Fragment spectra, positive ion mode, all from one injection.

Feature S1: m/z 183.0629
165.0911 15
165.0075 9
123.1169 18
123.0808 9
109.1015 10
105.0336 100 C7H5O+ (H7NaO3 lost)
98.9845 10
95.0857 18
90.9768 9
80.9479 30
Ion formula probably C7H12NaO4+. (p = 0.73). Observed at 5.6 min.
Structure candidates for C7H12O4 [M+Na]+, most likely first: 3,3-Dimethylglutaric acid, CC(C)(CC(=O)O)CC(=O)O 0.08 | 2,2-dimethylglutaric acid, CC(C)(CCC(=O)O)C(=O)O 0.06 | something else 0.86

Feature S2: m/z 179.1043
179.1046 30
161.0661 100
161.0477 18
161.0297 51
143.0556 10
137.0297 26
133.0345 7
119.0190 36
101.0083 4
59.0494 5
The ion is C9H16NaO2+. Another ion of the same compound would help confirm this. Observed at 5.8 min.

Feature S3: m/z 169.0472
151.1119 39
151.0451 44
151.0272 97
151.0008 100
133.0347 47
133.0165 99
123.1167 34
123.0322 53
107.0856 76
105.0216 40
Ion formula probably C6H10NaO4+. This scan alone may not settle the call. Much of the strong signal is not assigned to this ion. Observed at 5.9 min.

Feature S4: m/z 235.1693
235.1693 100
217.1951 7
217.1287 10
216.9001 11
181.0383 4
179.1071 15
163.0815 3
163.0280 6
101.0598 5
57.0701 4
Ion formula probably C15H23O2+. Observed at 6.2 min.

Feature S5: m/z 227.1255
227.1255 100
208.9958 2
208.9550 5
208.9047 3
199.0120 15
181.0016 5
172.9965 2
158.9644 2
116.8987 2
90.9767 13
Ion formula probably C10H20NaO4+. This scan alone may not settle the call. Observed at 5.7 min.

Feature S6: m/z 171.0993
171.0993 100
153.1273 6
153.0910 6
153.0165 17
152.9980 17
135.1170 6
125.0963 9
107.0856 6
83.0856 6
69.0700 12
No formula scored well. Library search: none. Observed at 5.8 min.

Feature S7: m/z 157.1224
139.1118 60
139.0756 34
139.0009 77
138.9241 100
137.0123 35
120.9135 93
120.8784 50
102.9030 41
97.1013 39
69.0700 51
The ion is C9H17O2+. Observed at 6.1 min.

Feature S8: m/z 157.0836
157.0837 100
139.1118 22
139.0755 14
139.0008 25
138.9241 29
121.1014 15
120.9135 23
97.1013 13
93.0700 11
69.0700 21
Ion formula probably C6H14NaO3+. This scan alone may not settle the call. Observed at 5.8 min.

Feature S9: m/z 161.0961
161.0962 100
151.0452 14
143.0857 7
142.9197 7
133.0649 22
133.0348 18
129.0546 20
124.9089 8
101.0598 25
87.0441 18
Ion formula probably C11H13O+. Observed at 6.2 min.

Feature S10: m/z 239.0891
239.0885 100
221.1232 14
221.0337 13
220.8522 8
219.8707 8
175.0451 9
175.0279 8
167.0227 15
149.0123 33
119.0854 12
Ion formula probably C10H16NaO5+. Another ion of the same compound would help confirm this. Observed at 6.2 min.

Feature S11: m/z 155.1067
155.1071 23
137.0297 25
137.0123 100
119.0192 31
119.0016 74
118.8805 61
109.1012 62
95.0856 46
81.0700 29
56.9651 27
Likely formula C9H14O2 ([M+H]+, ion C9H15O2+). Observed at 6.0 min.

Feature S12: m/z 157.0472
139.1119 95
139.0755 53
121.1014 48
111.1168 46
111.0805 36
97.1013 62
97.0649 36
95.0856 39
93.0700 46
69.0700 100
Ion formula probably C5H10NaO4+. Much of the strong signal is not assigned to this ion. Observed at 5.6 min.

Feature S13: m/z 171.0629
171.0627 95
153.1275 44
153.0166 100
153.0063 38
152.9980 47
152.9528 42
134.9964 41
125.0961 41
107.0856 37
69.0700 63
The ion is C6H12NaO4+. Observed at 6.0 min.

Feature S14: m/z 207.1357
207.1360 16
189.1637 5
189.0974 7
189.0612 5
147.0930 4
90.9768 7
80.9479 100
The ion is C11H20NaO2+. Another ion of the same compound would help confirm this. Much of the strong signal is not assigned to this ion. Observed at 5.6 min.

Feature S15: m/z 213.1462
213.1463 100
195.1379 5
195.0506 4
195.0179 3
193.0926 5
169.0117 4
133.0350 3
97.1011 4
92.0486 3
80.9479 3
Ion formula probably C10H22NaO3+. Another ion of the same compound would help confirm this. Observed at 5.8 min.

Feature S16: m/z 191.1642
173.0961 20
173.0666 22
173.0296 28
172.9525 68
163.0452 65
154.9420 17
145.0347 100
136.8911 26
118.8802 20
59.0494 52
The ion is C10H23O3+. This scan alone may not settle the call. Much of the strong signal is not assigned to this ion. Observed at 6.2 min.

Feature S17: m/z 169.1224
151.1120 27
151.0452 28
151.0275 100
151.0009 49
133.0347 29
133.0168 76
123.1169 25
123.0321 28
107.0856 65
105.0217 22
The ion is C10H17O2+. Observed at 6.0 min.

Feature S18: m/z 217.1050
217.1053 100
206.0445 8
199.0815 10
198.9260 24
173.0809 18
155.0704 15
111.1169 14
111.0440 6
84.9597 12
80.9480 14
Fragments with one fitting formula: 173.0809 C8H13O4+. No formula scored well. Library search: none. Observed at 6.0 min.

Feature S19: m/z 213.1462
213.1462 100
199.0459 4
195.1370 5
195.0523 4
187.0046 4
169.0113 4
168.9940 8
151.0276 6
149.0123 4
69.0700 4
Ion formula probably C10H22NaO3+. Another ion of the same compound would help confirm this. Observed at 6.2 min.

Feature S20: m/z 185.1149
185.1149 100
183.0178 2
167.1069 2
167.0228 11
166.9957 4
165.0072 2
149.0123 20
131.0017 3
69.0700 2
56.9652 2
Ion formula probably C8H18NaO3+. This scan alone may not settle the call. Observed at 6.0 min.

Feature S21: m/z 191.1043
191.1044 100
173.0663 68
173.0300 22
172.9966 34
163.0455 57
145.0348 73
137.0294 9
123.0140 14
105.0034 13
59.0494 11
Ion formula probably C10H16NaO2+. This scan alone may not settle the call. Observed at 5.7 min.

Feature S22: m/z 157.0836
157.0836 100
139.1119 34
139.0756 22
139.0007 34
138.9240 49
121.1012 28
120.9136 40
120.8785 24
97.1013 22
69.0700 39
Ion formula probably C6H14NaO3+. This scan alone may not settle the call. Observed at 6.1 min.

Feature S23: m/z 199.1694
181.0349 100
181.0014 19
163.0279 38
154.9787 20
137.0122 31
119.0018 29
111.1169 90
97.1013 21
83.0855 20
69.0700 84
Ion formula probably C12H23O2+. Observed at 6.2 min.

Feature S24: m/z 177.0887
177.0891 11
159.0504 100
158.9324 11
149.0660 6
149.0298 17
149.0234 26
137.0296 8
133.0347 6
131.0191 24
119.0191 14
The ion is C9H14NaO2+. Another ion of the same compound would help confirm this. Observed at 5.9 min.

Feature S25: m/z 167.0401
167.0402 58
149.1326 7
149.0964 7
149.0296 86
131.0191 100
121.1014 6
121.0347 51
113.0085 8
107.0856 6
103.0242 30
Mass differences fit H2O to 149.0296, 2 H2O to 131.0191, CH2O2 to 121.0347, CH2O2 + H2O to 103.0242. No formula scored well. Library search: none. Observed at 5.7 min.

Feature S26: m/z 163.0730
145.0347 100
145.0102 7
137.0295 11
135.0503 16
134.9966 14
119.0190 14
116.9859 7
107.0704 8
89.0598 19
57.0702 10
Fragments with one fitting formula: 107.0704 C4H11O3+, 89.0598 C4H9O2+, 57.0702 C4H9+. No formula scored well. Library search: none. Observed at 5.9 min.

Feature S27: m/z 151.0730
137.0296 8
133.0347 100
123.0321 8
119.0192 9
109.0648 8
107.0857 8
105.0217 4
Fragments with one fitting formula: 109.0648 C7H9O+. No formula scored well. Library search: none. Observed at 5.8 min.

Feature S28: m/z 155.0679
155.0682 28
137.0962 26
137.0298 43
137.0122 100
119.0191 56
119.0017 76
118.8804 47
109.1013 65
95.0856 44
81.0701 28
Ion formula probably C6H12NaO3+. Another ion of the same compound would help confirm this. Much of the strong signal is not assigned to this ion. Observed at 5.9 min.

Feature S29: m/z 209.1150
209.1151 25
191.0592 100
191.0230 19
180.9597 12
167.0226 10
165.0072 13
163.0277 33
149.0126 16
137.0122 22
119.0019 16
Ion formula probably C10H18NaO3+. Another ion of the same compound would help confirm this. Observed at 5.9 min.

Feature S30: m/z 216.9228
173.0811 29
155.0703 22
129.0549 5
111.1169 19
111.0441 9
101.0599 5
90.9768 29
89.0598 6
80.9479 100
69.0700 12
Reads as salt cluster ion (C2H2O4ClNa4+). (p = 0.97). Observed at 5.7 min.

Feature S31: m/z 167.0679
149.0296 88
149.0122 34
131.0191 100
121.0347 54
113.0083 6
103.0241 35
Ion formula probably C7H12NaO3+. Another ion of the same compound would help confirm this. Much of the strong signal is not assigned to this ion. Observed at 6.1 min.

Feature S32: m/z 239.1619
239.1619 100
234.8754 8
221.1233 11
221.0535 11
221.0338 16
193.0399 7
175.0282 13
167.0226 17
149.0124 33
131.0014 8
Ion formula probably C12H24NaO3+. Another ion of the same compound would help confirm this. Observed at 6.1 min.

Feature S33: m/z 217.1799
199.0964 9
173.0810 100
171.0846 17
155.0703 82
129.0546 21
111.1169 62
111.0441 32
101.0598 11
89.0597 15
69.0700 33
Likely formula C12H24O3 ([M+H]+, ion C12H25O3+). Observed at 6.2 min.

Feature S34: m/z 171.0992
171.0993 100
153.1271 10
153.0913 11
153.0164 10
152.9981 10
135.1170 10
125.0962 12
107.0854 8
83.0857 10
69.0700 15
No formula scored well. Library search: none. Observed at 6.2 min.

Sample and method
Method: laboratory 24
Run type: blank
Project: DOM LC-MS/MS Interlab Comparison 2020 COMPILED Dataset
